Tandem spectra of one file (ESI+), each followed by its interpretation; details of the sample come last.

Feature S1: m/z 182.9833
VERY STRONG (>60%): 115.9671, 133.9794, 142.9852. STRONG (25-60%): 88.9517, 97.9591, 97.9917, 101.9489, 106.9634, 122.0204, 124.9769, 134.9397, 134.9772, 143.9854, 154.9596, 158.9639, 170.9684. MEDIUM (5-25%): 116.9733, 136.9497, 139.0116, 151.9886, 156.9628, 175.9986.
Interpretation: Reads as inorganic or metal-containing ion. Confidence 0.65. tR 2.6 min.

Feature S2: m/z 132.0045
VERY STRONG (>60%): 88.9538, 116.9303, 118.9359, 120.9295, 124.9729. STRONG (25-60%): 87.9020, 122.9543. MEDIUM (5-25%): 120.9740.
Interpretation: Reads as inorganic or metal-containing ion. Confidence 0.65. tR 2.6 min.

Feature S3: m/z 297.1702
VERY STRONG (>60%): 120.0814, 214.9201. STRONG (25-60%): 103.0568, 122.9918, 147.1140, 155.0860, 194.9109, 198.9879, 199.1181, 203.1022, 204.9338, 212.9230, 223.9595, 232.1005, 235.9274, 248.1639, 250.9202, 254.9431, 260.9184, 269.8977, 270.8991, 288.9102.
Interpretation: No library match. Formula: undetermined. tR 2.7 min.

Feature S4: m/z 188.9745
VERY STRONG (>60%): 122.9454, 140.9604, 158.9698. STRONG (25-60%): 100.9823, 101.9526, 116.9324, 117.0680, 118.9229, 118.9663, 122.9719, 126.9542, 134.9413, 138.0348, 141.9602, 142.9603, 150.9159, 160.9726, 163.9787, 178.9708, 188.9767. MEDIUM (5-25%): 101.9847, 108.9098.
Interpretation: Reads as inorganic or metal-containing ion. Confidence 0.65. tR 2.7 min.

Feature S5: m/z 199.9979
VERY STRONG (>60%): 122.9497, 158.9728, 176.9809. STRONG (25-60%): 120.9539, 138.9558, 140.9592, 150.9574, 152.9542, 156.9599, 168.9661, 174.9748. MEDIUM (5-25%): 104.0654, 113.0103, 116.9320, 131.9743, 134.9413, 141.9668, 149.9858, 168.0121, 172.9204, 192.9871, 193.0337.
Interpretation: Reads as inorganic or metal-containing ion. Confidence 0.80. tR 2.7 min.

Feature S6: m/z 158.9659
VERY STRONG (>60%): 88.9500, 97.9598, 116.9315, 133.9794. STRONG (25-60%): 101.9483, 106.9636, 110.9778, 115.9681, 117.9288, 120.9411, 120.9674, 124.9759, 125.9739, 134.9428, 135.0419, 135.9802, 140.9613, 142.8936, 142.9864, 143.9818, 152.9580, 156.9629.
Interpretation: Reads as inorganic or metal-containing ion. Confidence 0.65. tR 2.8 min.

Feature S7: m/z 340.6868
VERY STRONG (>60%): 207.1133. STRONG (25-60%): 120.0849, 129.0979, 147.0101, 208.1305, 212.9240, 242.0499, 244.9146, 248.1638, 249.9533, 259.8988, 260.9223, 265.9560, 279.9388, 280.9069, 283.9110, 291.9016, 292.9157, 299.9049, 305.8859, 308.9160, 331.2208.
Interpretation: Reads as inorganic or metal-containing ion. Confidence 0.65. tR 2.8 min.

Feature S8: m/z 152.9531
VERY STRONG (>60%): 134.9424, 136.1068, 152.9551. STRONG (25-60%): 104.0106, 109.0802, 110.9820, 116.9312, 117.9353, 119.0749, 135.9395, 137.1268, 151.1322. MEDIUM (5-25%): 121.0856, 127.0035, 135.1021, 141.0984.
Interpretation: Reads as inorganic or metal-containing ion. A better scan would help confirm this. Confidence 0.72. tR 2.8 min.

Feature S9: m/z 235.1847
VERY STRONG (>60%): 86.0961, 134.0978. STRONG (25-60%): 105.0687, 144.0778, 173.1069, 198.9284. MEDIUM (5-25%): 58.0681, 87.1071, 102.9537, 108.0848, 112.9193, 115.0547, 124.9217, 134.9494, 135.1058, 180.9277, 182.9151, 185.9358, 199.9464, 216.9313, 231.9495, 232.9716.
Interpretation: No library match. Formula: undetermined. tR 2.8 min.

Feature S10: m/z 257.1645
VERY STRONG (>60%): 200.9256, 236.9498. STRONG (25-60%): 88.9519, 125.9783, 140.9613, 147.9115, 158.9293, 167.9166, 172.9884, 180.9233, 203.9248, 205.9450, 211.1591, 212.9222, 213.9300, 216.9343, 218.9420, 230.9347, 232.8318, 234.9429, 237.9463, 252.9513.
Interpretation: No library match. Formula: undetermined. Losses from the precursor: CH2O2 to 211.1591. tR 2.9 min.

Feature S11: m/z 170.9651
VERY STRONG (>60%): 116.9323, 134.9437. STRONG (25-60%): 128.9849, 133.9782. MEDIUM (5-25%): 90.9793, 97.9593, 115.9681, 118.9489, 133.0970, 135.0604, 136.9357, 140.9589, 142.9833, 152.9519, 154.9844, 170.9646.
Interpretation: Reads as inorganic or metal-containing ion. Confidence 0.65. tR 2.9 min.

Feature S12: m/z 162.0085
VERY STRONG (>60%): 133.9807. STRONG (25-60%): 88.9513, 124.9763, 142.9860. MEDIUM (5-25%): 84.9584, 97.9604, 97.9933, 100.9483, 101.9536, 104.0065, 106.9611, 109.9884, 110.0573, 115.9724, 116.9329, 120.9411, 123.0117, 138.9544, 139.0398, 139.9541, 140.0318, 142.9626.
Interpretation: Reads as inorganic or metal-containing ion. Confidence 0.65. tR 3.0 min.

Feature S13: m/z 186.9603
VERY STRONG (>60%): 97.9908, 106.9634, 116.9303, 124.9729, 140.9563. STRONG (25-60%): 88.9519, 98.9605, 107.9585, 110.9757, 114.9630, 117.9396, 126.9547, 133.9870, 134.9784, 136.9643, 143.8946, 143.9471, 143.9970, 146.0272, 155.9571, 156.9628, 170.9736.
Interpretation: Reads as inorganic or metal-containing ion. Confidence 0.65. tR 3.2 min.

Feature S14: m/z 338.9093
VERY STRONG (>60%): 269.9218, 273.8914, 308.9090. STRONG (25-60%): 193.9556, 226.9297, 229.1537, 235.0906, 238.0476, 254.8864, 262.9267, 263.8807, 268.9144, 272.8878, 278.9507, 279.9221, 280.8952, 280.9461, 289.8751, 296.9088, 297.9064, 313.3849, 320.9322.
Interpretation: Reads as inorganic or metal-containing ion. Confidence 0.65. tR 3.2 min.

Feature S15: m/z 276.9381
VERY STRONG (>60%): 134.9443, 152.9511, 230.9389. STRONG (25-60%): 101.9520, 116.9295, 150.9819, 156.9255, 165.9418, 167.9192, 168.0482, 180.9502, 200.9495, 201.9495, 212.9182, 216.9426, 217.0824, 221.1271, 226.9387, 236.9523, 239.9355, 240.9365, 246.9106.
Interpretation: Reads as inorganic or metal-containing ion. Confidence 0.65. tR 3.2 min.

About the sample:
Species: Homo sapiens
Mass spectrometer: maXis
Study design: Mucus samples from cystic fibrosis patients (paired lung and sinus), non-CF sinusitis patients and healthy controls were profiled by LC-MS/MS. The design allows comparing sample site (lung vs sinus) within patients.
Preparation in this study: Mucus samples analysed by UPLC-MS/MS on a maXis QTOF instrument.
Material: sinus mucus
Data set: CF sinusitis samples
